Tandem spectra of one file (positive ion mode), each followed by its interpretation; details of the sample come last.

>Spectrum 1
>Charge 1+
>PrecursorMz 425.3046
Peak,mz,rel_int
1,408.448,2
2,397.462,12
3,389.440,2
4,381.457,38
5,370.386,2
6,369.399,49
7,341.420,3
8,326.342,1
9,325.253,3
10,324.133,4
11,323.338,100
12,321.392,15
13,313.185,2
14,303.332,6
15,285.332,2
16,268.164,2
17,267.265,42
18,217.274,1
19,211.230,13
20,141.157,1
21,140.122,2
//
Tentative composition C28H41O3+. A better scan would help confirm this. Much of the strong signal is not assigned to this ion. tR 1754 s.

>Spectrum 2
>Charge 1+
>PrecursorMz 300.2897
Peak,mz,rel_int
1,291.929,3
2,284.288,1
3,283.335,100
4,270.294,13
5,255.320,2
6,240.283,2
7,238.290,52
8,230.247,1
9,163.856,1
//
Tentative composition C18H38NO2+. Much of the strong signal is not assigned to this ion. tR 1755 s.

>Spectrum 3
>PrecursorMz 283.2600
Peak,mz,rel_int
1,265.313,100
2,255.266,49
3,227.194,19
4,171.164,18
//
Tentative composition C18H35O2+. A better scan would help confirm this. tR 1757 s.

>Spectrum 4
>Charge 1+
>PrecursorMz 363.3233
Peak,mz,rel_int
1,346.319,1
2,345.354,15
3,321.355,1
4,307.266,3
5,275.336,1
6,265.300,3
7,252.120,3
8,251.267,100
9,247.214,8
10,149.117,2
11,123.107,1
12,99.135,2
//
Tentative composition C22H44NaO2+. Another ion of the same compound would help confirm this. tR 1759 s.

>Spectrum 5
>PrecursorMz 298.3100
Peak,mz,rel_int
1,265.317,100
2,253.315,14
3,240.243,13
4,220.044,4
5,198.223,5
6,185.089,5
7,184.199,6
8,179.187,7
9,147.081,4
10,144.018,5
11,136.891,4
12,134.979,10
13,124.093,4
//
Composition C19H40NO+; not identified further. Much of the strong signal is not assigned to this ion. tR 1761 s.

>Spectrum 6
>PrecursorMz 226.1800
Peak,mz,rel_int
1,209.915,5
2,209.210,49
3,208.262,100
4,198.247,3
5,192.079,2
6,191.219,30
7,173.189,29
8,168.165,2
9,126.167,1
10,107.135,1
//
Composition C13H24NO2+; not identified further. A better scan would help confirm this. Much of the strong signal is not assigned to this ion. tR 1763 s.

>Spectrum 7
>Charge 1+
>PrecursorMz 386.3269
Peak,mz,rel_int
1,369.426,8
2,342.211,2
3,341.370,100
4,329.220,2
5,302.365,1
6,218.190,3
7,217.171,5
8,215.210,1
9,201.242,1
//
Tentative composition C22H44NO4+. A better scan would help confirm this. Much of the strong signal is not assigned to this ion. tR 1764 s.

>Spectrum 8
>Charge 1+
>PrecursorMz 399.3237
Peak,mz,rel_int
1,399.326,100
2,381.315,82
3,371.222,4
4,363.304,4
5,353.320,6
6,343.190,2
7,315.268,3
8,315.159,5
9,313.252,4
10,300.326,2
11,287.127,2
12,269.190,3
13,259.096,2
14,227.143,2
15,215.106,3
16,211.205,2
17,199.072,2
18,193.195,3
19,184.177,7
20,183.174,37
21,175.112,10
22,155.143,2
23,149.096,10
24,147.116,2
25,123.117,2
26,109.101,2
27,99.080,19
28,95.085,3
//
Tentative composition C27H43O2+. Confidence 0.80. tR 1765 s.
Fragment ions: 399.326 precursor; 381.315 C27H41O+ (H2O lost); 363.304 C27H39+ (2 H2O lost); 353.320 C26H41+ (CH2O2 lost); 313.252 C22H33O+ (C5H10O lost); 183.174 C12H23O+; 175.112 C12H15O+; 149.096 C10H13O+; 99.080 C6H11O+

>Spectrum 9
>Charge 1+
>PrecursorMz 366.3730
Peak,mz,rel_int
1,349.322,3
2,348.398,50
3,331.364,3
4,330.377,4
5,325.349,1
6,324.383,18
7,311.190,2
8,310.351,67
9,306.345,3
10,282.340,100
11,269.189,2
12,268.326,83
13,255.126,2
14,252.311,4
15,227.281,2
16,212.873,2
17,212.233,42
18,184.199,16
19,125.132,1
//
Composition C24H48NO+; not identified further. A better scan would help confirm this. Much of the strong signal is not assigned to this ion. tR 1770 s.

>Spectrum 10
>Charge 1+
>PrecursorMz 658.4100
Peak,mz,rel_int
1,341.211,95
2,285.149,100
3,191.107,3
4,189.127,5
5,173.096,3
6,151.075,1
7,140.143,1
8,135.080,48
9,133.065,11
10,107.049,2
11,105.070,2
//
Ion C41H56NO6+, likely [M+NH4]+ of C41H52O6; structure open. Class: Benzene and substituted derivatives. Confidence 0.87. tR 1770 s.
Fragment ions: 341.211 C22H29O3+; 285.149 C18H21O3+; 189.127 C13H17O+; 135.080 C9H11O+; 133.065 C9H9O+
Possible structures for C41H52O6 [M+NH4]+ (probability): CC(C)(C)c1ccc(OCC(O)COc2ccc(C(C)(C)c3ccc(OCC(O)COc4ccc(C(C)(C)C)cc4)cc3)cc2)cc1 (in silico), p=22%; something else, p=78%

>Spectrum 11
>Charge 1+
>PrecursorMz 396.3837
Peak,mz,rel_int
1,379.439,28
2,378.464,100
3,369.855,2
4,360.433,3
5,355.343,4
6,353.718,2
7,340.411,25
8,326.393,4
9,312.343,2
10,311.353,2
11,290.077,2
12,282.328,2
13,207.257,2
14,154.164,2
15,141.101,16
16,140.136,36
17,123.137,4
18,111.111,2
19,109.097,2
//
Composition C25H50NO2+; not identified further. A better scan would help confirm this. tR 1778 s.

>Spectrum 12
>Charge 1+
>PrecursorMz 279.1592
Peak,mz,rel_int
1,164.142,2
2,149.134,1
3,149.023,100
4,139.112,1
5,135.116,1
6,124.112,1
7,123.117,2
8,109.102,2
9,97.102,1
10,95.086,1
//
Tentatively Dibutyl phthalate, CCCCOC(=O)c1ccccc1C(=O)OCCCC or a related isomer (C16H22O4, [M+H]+). Class: Benzene and substituted derivatives. Confidence 0.52. tR 1780 s.
Fragment ions: 149.023 C8H5O3+
Possible structures for C16H22O4 [M+H]+ (probability): Dibutyl phthalate, CCCCOC(=O)c1ccccc1C(=O)OCCCC, p=52%; Diisobutyl phthalate, CC(C)COC(=O)c1ccccc1C(=O)OCC(C)C, p=7%; MEHP, CCCCC(CC)COC(=O)c1ccccc1C(=O)O, p=5%; something else, p=36%

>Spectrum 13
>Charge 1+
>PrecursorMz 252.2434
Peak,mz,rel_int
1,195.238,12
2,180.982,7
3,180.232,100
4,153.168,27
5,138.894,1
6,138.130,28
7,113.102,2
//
Composition C15H30N3+; not identified further. A better scan would help confirm this. Much of the strong signal is not assigned to this ion. tR 1781 s.

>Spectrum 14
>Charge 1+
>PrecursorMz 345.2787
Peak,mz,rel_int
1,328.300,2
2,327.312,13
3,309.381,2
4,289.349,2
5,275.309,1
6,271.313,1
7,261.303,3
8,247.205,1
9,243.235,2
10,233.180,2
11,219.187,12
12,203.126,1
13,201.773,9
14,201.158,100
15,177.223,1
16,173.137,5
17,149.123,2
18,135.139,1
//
Tentative composition C23H37O2+. A better scan would help confirm this. Much of the strong signal is not assigned to this ion. tR 1784 s.

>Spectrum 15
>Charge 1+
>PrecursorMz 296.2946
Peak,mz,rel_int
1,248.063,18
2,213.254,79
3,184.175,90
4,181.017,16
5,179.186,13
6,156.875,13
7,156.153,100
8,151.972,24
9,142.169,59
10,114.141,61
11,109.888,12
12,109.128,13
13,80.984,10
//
Tentative composition C19H38NO+. A better scan would help confirm this. Much of the strong signal is not assigned to this ion. tR 1786 s.

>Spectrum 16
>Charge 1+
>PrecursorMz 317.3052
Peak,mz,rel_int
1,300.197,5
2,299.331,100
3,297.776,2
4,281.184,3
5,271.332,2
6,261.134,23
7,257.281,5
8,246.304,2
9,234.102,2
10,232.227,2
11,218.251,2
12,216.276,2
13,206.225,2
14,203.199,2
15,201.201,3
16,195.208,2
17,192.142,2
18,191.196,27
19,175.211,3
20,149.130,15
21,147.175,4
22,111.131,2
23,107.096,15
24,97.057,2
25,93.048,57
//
Tentative composition C19H41O3+. A better scan would help confirm this. tR 1787 s.

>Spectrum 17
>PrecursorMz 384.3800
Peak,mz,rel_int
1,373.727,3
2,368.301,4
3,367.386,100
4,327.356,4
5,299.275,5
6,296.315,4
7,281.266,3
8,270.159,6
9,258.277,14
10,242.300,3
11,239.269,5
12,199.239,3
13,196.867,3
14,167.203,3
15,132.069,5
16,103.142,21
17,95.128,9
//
Tentative composition C24H50NO2+. A better scan would help confirm this. Much of the strong signal is not assigned to this ion. tR 1791 s.

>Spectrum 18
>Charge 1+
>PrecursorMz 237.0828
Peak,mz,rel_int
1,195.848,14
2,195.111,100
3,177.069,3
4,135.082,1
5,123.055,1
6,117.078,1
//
Likely calcium adduct ion: CaC8H21O3S+. A better scan would help confirm this. Confidence 0.91. tR 1792 s.

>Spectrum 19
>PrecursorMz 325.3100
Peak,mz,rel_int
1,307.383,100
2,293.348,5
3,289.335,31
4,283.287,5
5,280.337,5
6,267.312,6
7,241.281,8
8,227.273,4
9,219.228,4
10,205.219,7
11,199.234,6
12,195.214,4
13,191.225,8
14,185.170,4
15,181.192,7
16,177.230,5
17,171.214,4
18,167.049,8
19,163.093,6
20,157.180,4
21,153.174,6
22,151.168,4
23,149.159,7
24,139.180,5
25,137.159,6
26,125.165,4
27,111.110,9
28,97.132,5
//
Composition C21H41O2+; not identified further. A better scan would help confirm this. Much of the strong signal is not assigned to this ion. tR 1795 s.

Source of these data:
Species: Homo sapiens
Instrument: LTQ Orbitrap Velos
Sample metadata: method: lipidomics LC-MS/MS positive mode, HSS T3 column, LTQ Orbitrap Velos; time: 48 h; treatment: icMERS-CoV infection; material: primary human airway epithelial cells
Title: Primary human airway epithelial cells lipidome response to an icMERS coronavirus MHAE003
